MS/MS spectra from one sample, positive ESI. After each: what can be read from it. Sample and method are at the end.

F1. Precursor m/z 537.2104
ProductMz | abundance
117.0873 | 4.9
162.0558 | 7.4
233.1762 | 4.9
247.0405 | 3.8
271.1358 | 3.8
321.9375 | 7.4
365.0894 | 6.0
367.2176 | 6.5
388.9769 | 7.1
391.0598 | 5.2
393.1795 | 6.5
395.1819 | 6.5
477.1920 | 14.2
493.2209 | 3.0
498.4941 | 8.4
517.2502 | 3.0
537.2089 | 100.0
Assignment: Ion formula probably C28H34NaO9+. Another ion of the same compound would help confirm this. tR 322 s.

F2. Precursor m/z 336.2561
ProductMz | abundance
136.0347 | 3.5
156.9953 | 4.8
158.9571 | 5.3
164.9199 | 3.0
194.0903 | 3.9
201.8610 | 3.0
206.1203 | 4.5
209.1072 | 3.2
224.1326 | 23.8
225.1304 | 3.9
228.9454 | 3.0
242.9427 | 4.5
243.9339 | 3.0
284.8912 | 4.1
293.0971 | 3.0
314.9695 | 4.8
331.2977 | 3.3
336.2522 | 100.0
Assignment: Ion formula probably C20H34NO3+. This scan alone may not settle the call. tR 565 s.

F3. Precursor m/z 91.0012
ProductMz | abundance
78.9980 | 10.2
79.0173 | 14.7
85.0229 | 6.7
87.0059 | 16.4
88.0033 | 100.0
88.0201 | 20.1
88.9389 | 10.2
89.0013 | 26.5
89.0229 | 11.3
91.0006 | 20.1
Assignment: No confident formula. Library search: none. tR 882 s.

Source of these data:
Species: Citrus medica
Acquired on: maXis 4G
Study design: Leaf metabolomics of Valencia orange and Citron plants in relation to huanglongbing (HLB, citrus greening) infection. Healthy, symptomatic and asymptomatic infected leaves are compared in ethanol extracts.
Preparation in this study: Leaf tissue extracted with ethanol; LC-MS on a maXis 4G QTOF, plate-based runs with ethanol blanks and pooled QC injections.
Run details: strain: Citron; material: leaf; extract: ethanol
Title: UCR citrus Valencia Citron 2D leaf mapping full sample set
MassIVE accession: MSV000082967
